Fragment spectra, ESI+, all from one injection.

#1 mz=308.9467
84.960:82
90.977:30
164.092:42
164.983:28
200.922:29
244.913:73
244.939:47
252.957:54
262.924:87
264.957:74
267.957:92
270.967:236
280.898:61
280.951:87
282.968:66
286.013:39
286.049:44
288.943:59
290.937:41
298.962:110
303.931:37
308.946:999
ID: Reads as inorganic or metal-containing ion. Confidence 0.65. Elutes at 0.6 min.

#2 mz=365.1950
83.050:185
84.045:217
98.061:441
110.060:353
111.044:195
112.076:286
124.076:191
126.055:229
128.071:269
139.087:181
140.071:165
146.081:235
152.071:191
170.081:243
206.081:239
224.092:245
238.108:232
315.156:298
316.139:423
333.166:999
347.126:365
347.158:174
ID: By mass alone: 140.071 C7H10NO2+, 139.087 C7H11N2O+, 128.071 C6H10NO2+, 126.055 C6H8NO2+, 124.076 C7H10NO+, 112.076 C6H10NO+, 111.044 C6H7O2+, 110.060 C6H8NO+, 98.061 C5H8NO+, 84.045 C4H6NO+, 83.050 C5H7O+. Possible markers: 84.045 (glutamate or glutamine fragment). Elutes at 0.6 min.

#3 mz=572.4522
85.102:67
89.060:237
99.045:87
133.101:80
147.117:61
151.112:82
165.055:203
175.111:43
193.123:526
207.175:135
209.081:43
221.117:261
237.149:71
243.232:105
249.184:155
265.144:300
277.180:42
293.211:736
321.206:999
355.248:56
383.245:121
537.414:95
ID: By mass alone: 147.117 C11H15+, 133.101 C10H13+, 99.045 C5H7O2+, 89.060 C4H9O2+, 85.102 C6H13+. Possible markers: 89.060 (polyethylene glycol unit). Elutes at 11.6 min.

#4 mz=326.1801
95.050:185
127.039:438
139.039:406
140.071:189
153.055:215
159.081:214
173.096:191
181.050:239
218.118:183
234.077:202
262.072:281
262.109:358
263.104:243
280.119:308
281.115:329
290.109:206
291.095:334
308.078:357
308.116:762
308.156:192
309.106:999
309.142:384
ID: Tentative composition C13H28NO8+. This ion alone may not settle the call. Elutes at 1.5 min.

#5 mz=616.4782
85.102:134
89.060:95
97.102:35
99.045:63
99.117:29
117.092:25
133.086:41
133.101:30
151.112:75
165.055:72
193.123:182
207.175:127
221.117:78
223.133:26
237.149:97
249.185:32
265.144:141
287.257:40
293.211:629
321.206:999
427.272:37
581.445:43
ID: Tentative composition C34H66NO8+. This ion alone may not settle the call. Elutes at 11.8 min.

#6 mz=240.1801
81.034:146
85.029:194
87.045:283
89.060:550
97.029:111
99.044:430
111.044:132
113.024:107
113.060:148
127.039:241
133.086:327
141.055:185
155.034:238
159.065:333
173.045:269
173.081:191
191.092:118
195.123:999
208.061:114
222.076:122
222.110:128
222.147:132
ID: Likely formula C10H22O5 ([M+NH4]+, ion C10H26NO5+). Confidence 0.89. Elutes at 1.3 min.
Annotated peaks: 81.034: C5H5O+; 85.029: C4H5O2+; 87.045: C4H7O2+; 89.060: C4H9O2+; 97.029: C5H5O2+; 99.044: C5H7O2+; 111.044: C6H7O2+; 113.060: C6H9O2+; 195.123: C8H19O5+

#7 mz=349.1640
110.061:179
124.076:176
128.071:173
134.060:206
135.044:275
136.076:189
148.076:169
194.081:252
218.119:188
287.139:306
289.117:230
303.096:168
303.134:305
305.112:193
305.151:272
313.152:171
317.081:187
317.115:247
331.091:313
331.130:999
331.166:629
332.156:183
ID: By mass alone: 148.076 C9H10NO+, 136.076 C8H10NO+, 134.060 C8H8NO+, 128.071 C6H10NO2+, 124.076 C7H10NO+, 110.061 C6H8NO+. Possible markers: 136.076 (tyrosine immonium). Elutes at 0.6 min.

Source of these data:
Source given for the study: environmental samples
Mass spectrometer: Q Exactive
Preparation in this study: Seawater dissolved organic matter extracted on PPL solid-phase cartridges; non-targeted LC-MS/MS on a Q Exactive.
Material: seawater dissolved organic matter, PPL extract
Extract: PPL solid-phase extraction
Setting: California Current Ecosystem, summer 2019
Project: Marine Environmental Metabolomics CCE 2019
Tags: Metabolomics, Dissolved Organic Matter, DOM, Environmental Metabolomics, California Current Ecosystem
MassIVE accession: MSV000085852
